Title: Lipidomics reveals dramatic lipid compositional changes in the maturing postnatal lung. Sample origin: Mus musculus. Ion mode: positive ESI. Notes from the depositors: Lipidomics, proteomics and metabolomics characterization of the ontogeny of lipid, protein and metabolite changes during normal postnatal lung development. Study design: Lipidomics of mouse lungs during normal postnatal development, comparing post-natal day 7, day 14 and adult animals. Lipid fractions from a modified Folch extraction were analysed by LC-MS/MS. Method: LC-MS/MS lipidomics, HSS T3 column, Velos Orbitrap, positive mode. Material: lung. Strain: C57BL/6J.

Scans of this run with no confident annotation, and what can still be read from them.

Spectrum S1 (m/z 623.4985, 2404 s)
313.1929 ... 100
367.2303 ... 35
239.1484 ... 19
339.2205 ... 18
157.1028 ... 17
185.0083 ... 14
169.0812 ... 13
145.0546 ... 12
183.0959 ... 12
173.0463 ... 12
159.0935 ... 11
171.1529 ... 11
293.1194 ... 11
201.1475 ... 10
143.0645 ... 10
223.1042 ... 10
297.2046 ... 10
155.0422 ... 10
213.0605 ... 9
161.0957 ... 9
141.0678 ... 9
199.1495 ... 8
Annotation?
Ion formula C41H67O4+; adduct and structure open. This scan alone may not settle the call.

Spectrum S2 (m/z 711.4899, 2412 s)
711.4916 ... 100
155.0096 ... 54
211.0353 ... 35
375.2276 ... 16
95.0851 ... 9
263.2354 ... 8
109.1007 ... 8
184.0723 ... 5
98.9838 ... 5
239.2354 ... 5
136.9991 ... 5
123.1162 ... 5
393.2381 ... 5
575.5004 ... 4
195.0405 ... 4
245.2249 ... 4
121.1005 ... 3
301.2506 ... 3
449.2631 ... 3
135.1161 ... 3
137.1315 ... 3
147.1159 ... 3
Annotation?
Formula candidates: C40H72O8P+, score 0.62. Top candidate: [M+H]+ of C40H71O8P. Assuming C40H72O8P+: peaks explained: 575.5004 C37H67O4+, 449.2631 C22H42O7P+, 393.2381 C19H38O6P+, 375.2276 C19H36O5P+, 301.2506 C21H33O+, 263.2354 C18H31O+, 245.2249 C18H29+, 239.2354 C16H31O+, 211.0353 C6H12O6P+, 195.0405 C6H12O5P+, 155.0096 C3H8O5P+, 147.1159 C11H15+, 137.1315 C10H17+, 136.9991 C3H6O4P+, 135.1161 C10H15+, 123.1162 C9H15+, 121.1005 C9H13+, 109.1007 C8H13+, 98.9838 H4O4P+, 95.0851 C7H11+.

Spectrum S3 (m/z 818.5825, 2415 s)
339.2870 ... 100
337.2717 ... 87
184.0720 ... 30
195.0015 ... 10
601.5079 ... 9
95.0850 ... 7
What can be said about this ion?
Likely the lipid PS 38:1 (C44H84NO10P, [M+H]+).
Peak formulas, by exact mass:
  95.0850 C7H11+
  184.0720 C5H15NO4P+
  337.2717 C21H37O3+
  339.2870 C21H39O3+

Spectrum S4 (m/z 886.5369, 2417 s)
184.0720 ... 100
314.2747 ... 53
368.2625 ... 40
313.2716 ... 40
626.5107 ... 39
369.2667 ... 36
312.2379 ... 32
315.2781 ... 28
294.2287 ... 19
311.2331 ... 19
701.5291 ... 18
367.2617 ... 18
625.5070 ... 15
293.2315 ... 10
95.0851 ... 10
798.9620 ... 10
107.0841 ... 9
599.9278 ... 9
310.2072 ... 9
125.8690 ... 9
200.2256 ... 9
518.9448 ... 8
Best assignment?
Best ion formula, uncertain: C46H81NO13P+.
Peak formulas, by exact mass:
  95.0851 C7H11+
  107.0841 C8H11+
  184.0720 C5H15NO4P+
  293.2315 C15H33O5+
  311.2331 C15H36O4P+
  313.2716 C19H37O3+
  367.2617 C25H35O2+
  368.2625 C17H38NO7+

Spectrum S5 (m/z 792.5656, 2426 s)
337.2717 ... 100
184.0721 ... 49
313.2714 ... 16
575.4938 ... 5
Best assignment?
Tentatively the lipid PS 36:0 (C42H82NO10P, [M+H]+). This scan alone may not settle the call.
Peak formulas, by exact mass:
  184.0721 C5H15NO4P+
  313.2714 C19H37O3+
  337.2717 C21H37O3+

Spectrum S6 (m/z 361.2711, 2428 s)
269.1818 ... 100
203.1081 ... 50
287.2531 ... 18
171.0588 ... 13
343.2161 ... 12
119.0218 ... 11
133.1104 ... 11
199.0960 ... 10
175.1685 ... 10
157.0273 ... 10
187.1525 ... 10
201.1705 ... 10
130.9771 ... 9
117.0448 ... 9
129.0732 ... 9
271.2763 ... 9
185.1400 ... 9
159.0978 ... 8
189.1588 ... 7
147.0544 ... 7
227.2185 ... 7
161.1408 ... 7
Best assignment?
Best ion formula, uncertain: C23H37O3+. Some main peaks are unassigned, so the spectrum may be mixed.

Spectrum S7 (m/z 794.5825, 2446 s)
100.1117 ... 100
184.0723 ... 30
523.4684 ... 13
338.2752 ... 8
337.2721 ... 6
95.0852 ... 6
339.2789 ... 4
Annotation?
Small ions: 100.1117 C6H14N+, 95.0852 C7H11+.

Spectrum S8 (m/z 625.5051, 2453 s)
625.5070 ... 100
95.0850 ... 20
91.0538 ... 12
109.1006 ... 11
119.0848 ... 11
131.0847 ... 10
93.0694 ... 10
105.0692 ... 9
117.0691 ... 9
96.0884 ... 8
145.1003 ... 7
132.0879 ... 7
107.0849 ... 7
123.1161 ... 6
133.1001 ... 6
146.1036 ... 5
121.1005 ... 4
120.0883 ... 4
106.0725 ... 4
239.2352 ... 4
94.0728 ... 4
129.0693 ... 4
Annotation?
Small ions: 145.1003 C11H13+, 133.1001 C10H13+, 131.0847 C10H11+, 129.0693 C10H9+, 123.1161 C9H15+, 121.1005 C9H13+, 119.0848 C9H11+, 117.0691 C9H9+, 109.1006 C8H13+, 107.0849 C8H11+, 105.0692 C8H9+, 95.0850 C7H11+, 93.0694 C7H9+, 91.0538 C7H7+. Possible markers: 91.0538 (benzyl or tropylium).

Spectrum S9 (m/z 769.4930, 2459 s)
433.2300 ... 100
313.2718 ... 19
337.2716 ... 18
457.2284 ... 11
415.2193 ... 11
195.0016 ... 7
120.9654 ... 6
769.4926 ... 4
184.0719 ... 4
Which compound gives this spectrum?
Best ion formula, uncertain: C40H75NaO10P+.
Peak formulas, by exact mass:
  195.0016 C3H9NaO6P+
  313.2718 C19H37O3+
  337.2716 C21H37O3+
  415.2193 C19H37NaO6P+
  433.2300 C19H39NaO7P+
  457.2284 C21H39NaO7P+
  769.4926 C40H75NaO10P+ precursor

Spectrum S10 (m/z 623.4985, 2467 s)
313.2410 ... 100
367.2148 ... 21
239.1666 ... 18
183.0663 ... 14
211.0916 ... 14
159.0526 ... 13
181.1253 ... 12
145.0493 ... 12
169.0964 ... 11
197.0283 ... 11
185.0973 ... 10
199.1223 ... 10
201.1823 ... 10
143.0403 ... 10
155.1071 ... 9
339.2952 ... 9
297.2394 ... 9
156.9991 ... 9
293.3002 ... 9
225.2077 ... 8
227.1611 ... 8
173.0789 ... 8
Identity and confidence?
Ion formula C41H67O4+; adduct and structure open. This scan alone may not settle the call. Some main peaks are unassigned, so the spectrum may be mixed.

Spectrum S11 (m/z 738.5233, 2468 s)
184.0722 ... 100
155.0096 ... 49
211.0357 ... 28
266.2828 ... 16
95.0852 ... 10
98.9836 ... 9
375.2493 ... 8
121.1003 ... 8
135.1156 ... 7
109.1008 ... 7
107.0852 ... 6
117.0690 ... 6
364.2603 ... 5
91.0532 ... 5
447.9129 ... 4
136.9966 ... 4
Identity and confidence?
Best ion formula, uncertain: C38H77NO10P+. This scan alone may not settle the call.
Peak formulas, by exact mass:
  91.0532 C7H7+
  95.0852 C7H11+
  98.9836 H4O4P+
  107.0852 C8H11+
  109.1008 C8H13+
  117.0690 C9H9+
  121.1003 C9H13+
  135.1156 C10H15+
  155.0096 C3H8O5P+
  184.0722 C5H15NO4P+
  211.0357 C6H12O6P+
  266.2828 C18H36N+
  375.2493 C23H35O4+

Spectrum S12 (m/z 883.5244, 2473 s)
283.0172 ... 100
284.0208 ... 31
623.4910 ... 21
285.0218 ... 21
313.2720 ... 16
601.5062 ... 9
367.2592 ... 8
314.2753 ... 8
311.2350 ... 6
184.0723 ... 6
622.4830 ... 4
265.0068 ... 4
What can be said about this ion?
Tentatively the lipid PI 36:3 (C45H81O13P, [M+Na]+).
Peak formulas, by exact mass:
  265.0068 C6H11NaO8P+
  283.0172 C6H13NaO9P+
  311.2350 C22H31O+
  313.2720 C19H37O3+

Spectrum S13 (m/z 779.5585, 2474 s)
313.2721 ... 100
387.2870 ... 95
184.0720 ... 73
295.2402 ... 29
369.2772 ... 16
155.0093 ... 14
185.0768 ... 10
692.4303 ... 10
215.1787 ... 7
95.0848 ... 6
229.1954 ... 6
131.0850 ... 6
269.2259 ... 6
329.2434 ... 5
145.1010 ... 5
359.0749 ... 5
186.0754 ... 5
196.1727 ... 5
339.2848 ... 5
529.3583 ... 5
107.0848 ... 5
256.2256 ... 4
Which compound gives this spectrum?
Small ions: 145.1010 C11H13+, 131.0850 C10H11+, 95.0848 C7H11+.

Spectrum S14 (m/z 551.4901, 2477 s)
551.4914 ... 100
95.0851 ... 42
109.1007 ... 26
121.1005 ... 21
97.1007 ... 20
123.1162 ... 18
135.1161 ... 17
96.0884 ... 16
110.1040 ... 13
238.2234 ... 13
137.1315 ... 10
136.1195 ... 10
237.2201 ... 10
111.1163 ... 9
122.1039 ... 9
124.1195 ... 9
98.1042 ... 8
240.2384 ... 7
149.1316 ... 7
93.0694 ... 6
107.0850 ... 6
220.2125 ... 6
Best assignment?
Small ions: 149.1316 C11H17+, 137.1315 C10H17+, 135.1161 C10H15+, 123.1162 C9H15+, 121.1005 C9H13+, 111.1163 C8H15+, 109.1007 C8H13+, 107.0850 C8H11+, 97.1007 C7H13+, 95.0851 C7H11+, 93.0694 C7H9+.

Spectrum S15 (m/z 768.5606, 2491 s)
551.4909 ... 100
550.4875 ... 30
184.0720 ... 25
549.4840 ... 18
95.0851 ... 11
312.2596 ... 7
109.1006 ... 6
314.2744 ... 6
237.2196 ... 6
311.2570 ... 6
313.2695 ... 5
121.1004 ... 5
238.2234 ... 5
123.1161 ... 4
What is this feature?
Small ions: 109.1006 C8H13+, 95.0851 C7H11+.

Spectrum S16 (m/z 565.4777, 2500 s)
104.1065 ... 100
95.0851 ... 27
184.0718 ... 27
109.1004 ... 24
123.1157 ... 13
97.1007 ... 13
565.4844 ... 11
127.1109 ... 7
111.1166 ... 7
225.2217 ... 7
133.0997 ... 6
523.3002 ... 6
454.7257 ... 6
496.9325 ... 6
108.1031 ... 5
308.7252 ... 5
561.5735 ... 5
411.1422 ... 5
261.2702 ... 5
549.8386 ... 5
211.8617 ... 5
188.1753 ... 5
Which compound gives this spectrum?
Small ions: 133.0997 C10H13+, 123.1157 C9H15+, 111.1166 C8H15+, 109.1004 C8H13+, 104.1065 C5H14NO+, 97.1007 C7H13+, 95.0851 C7H11+. Possible markers: 104.1065 (choline).

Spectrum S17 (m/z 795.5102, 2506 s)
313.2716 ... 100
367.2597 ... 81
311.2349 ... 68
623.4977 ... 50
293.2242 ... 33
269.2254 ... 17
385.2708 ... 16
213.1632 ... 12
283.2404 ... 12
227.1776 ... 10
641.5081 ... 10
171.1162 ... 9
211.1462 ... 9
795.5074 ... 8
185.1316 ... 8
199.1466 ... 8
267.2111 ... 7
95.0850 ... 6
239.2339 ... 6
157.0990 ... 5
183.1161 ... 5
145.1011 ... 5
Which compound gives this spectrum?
Ion C44H76O10P+, likely [M+H-H2O]+ of C44H77O11P; structure open. Likely class: Glycerophospholipids.
Peak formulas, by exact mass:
  95.0850 C7H11+
  145.1011 C11H13+
  171.1162 C13H15+
  183.1161 C14H15+
  185.1316 C14H17+
  199.1466 C15H19+
  211.1462 C16H19+
  213.1632 C16H21+
  227.1776 C17H23+
  269.2254 C20H29+
  283.2404 C21H31+
  293.2242 C22H29+
  311.2349 C22H31O+
  313.2716 C19H37O3+
  795.5074 C44H76O10P+ precursor

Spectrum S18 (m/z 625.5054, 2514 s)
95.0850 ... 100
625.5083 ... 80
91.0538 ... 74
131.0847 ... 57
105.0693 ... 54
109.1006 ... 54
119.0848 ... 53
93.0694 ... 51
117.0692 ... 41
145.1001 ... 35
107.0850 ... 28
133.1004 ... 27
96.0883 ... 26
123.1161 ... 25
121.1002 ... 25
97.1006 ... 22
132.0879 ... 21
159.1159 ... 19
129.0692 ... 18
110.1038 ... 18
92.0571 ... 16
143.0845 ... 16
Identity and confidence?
Small ions: 159.1159 C12H15+, 145.1001 C11H13+, 143.0845 C11H11+, 133.1004 C10H13+, 131.0847 C10H11+, 129.0692 C10H9+, 123.1161 C9H15+, 121.1002 C9H13+, 119.0848 C9H11+, 117.0692 C9H9+, 109.1006 C8H13+, 107.0850 C8H11+, 105.0693 C8H9+, 97.1006 C7H13+, 95.0850 C7H11+, 93.0694 C7H9+, 91.0538 C7H7+. Possible markers: 91.0538 (benzyl or tropylium).

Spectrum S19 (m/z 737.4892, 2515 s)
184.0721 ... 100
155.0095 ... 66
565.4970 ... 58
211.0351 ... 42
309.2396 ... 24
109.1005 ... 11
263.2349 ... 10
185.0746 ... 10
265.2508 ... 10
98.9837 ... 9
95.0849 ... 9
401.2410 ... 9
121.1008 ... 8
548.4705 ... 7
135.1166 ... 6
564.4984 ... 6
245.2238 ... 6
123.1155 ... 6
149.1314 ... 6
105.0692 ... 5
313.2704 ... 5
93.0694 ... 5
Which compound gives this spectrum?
Small ions: 149.1314 C11H17+, 135.1166 C10H15+, 123.1155 C9H15+, 121.1008 C9H13+, 109.1005 C8H13+, 105.0692 C8H9+, 95.0849 C7H11+.

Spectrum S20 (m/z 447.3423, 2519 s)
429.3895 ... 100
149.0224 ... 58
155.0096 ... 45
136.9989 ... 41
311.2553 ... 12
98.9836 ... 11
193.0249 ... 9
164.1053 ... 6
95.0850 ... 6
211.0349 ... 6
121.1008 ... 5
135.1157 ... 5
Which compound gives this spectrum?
Small ions: 121.1008 C9H13+, 95.0850 C7H11+.

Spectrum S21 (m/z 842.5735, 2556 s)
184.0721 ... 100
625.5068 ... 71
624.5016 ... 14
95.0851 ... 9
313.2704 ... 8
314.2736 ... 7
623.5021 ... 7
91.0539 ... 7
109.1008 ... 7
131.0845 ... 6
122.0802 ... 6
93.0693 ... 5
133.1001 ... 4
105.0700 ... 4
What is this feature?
Small ions: 131.0845 C10H11+, 122.0802 C4H12NO3+, 109.1008 C8H13+, 95.0851 C7H11+, 91.0539 C7H7+.

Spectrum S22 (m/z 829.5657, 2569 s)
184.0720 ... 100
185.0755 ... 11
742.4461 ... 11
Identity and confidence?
Tentatively the lipid PC 36:5;O2 (C44H78NO10P, [M+NH4]+).
Peak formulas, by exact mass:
  184.0720 C5H15NO4P+
